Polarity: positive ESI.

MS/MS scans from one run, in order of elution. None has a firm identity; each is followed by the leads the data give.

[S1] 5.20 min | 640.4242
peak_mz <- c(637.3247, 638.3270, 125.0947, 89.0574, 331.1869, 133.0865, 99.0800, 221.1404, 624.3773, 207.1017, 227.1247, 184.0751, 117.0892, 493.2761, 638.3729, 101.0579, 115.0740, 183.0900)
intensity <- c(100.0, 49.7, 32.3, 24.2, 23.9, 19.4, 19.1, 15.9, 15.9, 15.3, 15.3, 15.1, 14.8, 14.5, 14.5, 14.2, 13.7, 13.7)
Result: By mass alone: 99.0800 C6H11O+.

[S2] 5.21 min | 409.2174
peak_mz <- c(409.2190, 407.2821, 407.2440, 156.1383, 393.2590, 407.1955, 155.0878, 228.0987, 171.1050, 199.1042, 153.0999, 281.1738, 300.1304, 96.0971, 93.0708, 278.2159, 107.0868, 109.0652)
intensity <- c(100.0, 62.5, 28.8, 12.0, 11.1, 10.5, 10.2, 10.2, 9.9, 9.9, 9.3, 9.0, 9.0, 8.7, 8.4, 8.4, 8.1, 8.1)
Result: By mass alone: 156.1383 C9H18NO+, 109.0652 C7H9O+.

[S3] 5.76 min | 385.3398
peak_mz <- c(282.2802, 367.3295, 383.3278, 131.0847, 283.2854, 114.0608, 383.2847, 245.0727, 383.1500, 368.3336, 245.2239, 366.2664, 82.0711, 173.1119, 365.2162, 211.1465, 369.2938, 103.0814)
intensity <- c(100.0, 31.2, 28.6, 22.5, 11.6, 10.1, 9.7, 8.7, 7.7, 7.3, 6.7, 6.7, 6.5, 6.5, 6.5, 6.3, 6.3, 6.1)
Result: Precursor loses H2O to 367.3295. By mass alone: 131.0847 C10H11+.

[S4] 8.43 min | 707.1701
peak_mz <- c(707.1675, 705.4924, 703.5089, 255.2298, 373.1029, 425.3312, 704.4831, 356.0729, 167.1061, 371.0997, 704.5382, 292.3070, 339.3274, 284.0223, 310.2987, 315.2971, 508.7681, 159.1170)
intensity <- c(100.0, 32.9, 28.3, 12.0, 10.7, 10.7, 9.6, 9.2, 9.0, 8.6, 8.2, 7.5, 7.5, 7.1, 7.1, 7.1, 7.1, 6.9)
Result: By mass alone: 159.1170 C12H15+.
